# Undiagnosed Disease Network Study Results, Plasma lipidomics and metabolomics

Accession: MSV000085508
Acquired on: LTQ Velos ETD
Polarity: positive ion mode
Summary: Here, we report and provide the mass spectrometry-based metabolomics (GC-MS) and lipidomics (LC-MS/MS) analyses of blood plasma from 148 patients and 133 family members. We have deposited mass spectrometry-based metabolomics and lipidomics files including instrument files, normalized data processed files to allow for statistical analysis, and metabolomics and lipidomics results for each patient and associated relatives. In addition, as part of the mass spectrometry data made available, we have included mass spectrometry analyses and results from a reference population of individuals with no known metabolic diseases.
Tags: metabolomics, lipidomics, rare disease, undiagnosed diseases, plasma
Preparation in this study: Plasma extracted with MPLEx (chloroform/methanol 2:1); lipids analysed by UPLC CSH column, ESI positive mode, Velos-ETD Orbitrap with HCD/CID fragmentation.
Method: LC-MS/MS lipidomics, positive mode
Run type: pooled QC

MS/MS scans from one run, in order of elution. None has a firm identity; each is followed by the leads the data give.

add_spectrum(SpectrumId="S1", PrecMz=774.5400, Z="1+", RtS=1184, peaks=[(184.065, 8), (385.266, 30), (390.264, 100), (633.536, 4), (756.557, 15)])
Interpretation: Best ion formula, uncertain: C45H77NO7P+. Estimated probability 0.60.

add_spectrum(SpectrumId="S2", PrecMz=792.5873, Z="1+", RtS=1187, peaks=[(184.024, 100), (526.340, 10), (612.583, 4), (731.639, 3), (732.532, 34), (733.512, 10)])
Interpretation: Best ion formula, uncertain: C46H83NO7P+.

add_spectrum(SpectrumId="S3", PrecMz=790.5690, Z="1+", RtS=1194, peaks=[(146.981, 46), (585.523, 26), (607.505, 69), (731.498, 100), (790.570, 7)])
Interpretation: Precursor loses C3H9N to 731.498. Likely formula C44H82NO7P ([M+Na]+, ion C44H82NNaO7P+). Class: Glycerophospholipids. Estimated probability 0.77.

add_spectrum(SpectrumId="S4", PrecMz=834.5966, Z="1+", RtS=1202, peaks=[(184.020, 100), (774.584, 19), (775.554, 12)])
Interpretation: Best ion formula, uncertain: C48H85NO8P+. A better scan would help confirm this.

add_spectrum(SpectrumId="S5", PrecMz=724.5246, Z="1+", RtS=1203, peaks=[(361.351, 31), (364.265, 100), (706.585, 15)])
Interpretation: Best ion formula, uncertain: C41H75NO7P+. A better scan would help confirm this.

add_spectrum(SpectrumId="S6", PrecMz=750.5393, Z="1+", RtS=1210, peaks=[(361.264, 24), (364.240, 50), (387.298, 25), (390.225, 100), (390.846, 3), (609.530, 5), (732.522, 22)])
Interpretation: Best ion formula, uncertain: C43H77NO7P+.

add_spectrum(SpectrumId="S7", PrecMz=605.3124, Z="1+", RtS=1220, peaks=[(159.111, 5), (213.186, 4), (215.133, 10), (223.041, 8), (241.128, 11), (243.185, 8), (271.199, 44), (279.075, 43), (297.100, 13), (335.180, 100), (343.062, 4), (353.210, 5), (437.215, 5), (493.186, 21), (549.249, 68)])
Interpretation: Precursor loses C4H8 to 549.249. The ion is C33H51O6P2+. A better scan would help confirm this.

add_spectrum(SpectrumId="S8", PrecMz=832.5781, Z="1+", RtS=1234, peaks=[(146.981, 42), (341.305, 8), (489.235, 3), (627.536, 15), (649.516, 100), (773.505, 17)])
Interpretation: Precursor loses C3H9N to 773.505. A weak lead: PC 38:4, C46H84NO8P, [M+Na]+. Estimated probability 0.50.

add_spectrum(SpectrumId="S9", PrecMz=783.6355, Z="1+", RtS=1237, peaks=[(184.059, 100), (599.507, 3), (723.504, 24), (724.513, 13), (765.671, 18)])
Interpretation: Best ion formula, uncertain: C45H88N2O6P+. A better scan would help confirm this.

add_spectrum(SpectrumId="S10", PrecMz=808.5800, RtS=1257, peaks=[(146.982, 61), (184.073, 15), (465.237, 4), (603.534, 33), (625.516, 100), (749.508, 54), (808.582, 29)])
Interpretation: Precursor loses C3H9N to 749.508. Best ion formula, uncertain: C44H84NNaO8P+. Class: Glycerophospholipids. Estimated probability 0.64.

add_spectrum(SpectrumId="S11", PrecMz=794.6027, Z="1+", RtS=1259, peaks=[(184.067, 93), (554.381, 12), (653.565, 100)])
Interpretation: Likely formula C46H84NO7P ([M+H]+, ion C46H85NO7P+). Much of the strong signal is not assigned to this ion.

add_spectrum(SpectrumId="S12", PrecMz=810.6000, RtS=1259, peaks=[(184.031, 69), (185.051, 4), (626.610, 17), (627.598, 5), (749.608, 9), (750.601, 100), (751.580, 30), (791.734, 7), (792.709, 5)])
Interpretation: Best ion formula, uncertain: C46H85NO8P+.

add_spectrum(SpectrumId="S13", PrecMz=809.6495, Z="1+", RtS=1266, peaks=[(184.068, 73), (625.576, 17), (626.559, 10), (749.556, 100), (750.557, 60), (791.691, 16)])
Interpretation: Best ion formula, uncertain: C47H90N2O6P+. Much of the strong signal is not assigned to this ion.

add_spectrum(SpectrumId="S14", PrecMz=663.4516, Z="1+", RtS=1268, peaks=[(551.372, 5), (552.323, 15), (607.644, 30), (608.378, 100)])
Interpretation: The ion is C42H64O4P+. A better scan would help confirm this. Much of the strong signal is not assigned to this ion.

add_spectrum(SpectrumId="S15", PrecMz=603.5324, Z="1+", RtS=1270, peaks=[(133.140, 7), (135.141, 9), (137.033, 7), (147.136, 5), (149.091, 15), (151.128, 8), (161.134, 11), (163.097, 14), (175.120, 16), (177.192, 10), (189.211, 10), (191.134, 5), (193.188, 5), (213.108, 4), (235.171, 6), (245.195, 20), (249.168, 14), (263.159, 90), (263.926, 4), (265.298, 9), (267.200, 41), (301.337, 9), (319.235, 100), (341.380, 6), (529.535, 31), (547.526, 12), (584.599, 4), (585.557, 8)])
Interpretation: Low-mass fragments fit 163.097 C8H11N4+, 149.091 C5H13N2O3+.

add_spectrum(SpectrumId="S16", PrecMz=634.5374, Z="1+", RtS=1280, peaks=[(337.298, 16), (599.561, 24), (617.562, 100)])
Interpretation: Best ion formula, uncertain: C39H72NO5+. Much of the strong signal is not assigned to this ion.

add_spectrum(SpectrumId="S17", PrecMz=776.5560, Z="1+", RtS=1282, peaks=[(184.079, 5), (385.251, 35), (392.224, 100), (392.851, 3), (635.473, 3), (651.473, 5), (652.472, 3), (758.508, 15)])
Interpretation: A weak lead: PE 40:5, C45H80NO8P, [M+H-H2O]+. Estimated probability 0.50.

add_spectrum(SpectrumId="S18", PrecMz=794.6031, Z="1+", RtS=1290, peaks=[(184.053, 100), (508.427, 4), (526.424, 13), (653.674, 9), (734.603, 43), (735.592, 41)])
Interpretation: The ion is C46H85NO7P+. A better scan would help confirm this.

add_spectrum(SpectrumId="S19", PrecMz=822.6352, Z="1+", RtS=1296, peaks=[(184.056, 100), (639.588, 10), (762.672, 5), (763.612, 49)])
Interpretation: Best ion formula, uncertain: C48H89NO7P+. A better scan would help confirm this.
